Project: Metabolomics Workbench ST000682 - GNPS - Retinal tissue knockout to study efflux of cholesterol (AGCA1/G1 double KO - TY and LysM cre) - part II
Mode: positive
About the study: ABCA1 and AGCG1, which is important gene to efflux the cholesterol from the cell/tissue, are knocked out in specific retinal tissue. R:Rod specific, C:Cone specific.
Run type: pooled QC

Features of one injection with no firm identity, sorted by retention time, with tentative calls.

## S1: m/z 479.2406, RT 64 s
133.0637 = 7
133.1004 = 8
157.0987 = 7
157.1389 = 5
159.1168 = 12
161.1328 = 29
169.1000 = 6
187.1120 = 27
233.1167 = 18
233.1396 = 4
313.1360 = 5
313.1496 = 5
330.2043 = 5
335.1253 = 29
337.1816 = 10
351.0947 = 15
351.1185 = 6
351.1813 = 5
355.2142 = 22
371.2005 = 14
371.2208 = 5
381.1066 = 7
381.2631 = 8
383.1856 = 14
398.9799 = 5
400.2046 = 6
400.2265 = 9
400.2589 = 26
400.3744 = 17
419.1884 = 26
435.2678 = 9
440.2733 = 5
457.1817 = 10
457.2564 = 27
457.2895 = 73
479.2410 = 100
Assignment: Precursor loses H3PO4 to 381.2631. Fragments with one fitting formula: 161.1328 C12H17+, 159.1168 C12H15+.

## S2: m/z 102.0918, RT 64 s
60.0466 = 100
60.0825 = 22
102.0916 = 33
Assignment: Tentative composition C5H12NO+. Much of the strong signal is not assigned to this ion.

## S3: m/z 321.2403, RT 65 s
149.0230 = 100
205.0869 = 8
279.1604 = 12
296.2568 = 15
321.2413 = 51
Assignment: Ion formula C18H34NaO3+; adduct and structure open. This ion alone may not settle the call.

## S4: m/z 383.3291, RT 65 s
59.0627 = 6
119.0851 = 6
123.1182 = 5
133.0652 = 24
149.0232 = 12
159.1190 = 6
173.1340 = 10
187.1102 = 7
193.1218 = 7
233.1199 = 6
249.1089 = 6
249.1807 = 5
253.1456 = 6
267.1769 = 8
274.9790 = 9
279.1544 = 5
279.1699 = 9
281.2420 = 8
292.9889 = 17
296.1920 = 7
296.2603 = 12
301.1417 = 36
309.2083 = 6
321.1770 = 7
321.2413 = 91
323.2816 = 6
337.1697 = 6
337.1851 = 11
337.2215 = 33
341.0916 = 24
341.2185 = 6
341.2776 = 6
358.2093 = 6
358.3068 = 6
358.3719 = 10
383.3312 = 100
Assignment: Fragments with one fitting formula: 119.0851 C9H11+.

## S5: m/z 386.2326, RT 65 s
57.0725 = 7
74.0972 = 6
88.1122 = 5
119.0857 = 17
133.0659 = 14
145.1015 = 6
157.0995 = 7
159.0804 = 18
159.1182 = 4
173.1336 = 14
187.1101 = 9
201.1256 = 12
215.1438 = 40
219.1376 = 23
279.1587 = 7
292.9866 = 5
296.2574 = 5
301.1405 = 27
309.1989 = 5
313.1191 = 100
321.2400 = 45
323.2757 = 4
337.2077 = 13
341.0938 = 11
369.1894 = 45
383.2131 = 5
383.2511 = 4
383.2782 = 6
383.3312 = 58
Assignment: Fragments with one fitting formula: 173.1336 C13H17+, 145.1015 C11H13+, 119.0857 C9H11+, 74.0972 C4H12N+.

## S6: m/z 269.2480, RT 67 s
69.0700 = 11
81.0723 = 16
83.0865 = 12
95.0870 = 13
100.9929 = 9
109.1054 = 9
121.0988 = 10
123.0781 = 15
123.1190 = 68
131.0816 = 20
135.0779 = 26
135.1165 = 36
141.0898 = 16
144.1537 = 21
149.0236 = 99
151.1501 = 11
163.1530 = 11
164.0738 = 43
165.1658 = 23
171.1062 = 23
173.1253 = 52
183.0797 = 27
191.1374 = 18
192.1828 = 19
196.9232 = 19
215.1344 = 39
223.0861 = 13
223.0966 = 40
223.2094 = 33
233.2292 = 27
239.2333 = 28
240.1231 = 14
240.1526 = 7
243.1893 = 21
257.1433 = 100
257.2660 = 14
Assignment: Fragments with one fitting formula: 83.0865 C6H11+, 69.0700 C5H9+.

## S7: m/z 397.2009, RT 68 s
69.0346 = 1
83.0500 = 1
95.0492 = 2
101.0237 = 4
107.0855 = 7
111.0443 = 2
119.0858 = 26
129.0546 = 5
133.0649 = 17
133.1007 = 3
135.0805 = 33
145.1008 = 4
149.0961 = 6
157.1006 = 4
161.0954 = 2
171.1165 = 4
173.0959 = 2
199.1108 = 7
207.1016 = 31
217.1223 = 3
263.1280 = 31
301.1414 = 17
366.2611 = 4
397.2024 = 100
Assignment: Tentative composition C24H29O5+. Confidence 0.58.
Structure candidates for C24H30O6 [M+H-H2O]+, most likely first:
Dimethyldibenzylidene sorbitol, Cc1ccc(C2OC3COC(c4ccc(C)c(C)c4)OC3C(C(O)CO)O2)cc1C (10%)
Cc1cc(C)cc(C2OC3COC(c4cc(C)cc(C)c4)OC3C(C(O)CO)O2)c1 (3%)
none of these (87%)
Assigned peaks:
69.0346 C4H5O+
83.0500 C5H7O+
95.0492 C6H7O+
101.0237 C4H5O3+
107.0855 C8H11+
111.0443 C6H7O2+
119.0858 C9H11+
129.0546 C6H9O3+
133.0649 C9H9O+
133.1007 C10H13+
135.0805 C9H11O+
145.1008 C11H13+
149.0961 C10H13O+
157.1006 C12H13+
161.0954 C11H13O+
171.1165 C13H15+
173.0959 C12H13O+
199.1108 C14H15O+
207.1016 C12H15O3+
217.1223 C14H17O2+
263.1280 C15H19O4+
397.2024 precursor

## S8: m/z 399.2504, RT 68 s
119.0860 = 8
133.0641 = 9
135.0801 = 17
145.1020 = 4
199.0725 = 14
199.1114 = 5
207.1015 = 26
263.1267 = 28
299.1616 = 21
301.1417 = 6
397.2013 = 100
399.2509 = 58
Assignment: Tentative composition C18H40O7P+. This scan alone may not settle the call.

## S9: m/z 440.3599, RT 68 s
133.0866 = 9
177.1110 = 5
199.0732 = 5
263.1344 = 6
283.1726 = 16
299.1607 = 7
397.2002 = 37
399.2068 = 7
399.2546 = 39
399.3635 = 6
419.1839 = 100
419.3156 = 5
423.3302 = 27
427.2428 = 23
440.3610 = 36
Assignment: Tentative composition C22H50NO7+. This scan alone may not settle the call. Much of the strong signal is not assigned to this ion.

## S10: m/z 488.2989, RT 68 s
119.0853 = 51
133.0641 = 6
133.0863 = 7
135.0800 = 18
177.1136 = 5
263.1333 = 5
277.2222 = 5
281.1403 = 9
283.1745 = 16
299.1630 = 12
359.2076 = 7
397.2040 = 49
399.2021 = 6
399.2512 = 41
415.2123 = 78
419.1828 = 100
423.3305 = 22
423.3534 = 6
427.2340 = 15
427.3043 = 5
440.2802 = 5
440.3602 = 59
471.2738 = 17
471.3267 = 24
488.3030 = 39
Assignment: Precursor loses NH3 to 471.2738. Fragments with one fitting formula: 119.0853 C9H11+.

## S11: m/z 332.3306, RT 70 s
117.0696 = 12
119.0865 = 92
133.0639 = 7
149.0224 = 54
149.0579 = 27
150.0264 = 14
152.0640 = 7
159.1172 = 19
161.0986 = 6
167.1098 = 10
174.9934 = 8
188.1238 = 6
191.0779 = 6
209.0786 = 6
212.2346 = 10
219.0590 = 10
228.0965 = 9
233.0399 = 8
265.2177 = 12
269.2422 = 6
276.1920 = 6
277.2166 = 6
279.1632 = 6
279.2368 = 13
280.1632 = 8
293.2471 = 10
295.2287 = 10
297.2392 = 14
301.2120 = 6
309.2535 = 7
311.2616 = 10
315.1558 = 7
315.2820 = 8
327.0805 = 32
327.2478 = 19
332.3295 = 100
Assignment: Ion formula C23H42N+; adduct and structure open. This scan alone may not settle the call.

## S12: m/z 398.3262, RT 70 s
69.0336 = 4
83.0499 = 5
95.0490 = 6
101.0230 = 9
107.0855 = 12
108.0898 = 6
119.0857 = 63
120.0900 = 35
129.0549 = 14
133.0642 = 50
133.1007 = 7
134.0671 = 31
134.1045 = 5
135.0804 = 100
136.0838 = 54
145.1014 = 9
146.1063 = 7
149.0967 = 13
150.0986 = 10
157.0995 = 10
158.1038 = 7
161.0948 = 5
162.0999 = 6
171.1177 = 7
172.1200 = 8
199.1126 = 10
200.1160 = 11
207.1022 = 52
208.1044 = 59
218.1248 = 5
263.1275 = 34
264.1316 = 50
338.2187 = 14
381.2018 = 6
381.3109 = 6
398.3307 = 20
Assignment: Tentative composition C23H44NO4+. Confidence 0.57.
Assigned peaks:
69.0336 C4H5O+
83.0499 C5H7O+
95.0490 C6H7O+
101.0230 C4H5O3+
107.0855 C8H11+
119.0857 C9H11+
129.0549 C6H9O3+
133.0642 C9H9O+
133.1007 C10H13+
135.0804 C9H11O+
145.1014 C11H13+
149.0967 C10H13O+
171.1177 C13H15+
199.1126 C14H15O+
207.1022 C12H15O3+
398.3307 precursor

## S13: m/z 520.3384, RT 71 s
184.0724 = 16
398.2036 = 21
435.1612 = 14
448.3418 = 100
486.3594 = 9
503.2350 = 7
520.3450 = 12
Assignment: Tentative composition C26H51NO7P+. This scan alone may not settle the call.

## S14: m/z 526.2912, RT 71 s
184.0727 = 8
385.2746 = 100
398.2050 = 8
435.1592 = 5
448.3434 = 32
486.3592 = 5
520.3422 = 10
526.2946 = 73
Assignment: Ion formula C27H45NO7P+; adduct and structure open. Class: Glycerophospholipids. This scan alone may not settle the call. Confidence 0.96.
Assigned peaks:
184.0727 C5H15NO4P+
385.2746 C25H37O3+
526.2946 precursor

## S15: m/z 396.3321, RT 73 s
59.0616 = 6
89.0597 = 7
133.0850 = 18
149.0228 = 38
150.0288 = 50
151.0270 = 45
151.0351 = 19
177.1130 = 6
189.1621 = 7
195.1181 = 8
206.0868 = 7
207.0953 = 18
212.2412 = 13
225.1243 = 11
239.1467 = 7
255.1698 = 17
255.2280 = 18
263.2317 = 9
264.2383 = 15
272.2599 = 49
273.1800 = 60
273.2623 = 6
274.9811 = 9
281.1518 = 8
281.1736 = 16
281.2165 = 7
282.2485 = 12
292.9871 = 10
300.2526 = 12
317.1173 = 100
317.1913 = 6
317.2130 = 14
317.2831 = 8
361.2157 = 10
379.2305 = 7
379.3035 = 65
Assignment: Fragments with one fitting formula: 89.0597 C4H9O2+.

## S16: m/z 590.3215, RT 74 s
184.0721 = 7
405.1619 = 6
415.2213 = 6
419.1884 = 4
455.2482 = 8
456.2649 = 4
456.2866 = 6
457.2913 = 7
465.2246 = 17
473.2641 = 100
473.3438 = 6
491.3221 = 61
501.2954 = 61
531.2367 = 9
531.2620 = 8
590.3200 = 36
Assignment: Tentatively the lipid LPC 22:6 (C30H50NO7P, [M+Na]+). This scan alone may not settle the call. Confidence 0.54.
Assigned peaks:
415.2213 C19H37NaO6P+
465.2246 C22H37NNaO6P+•
590.3200 precursor
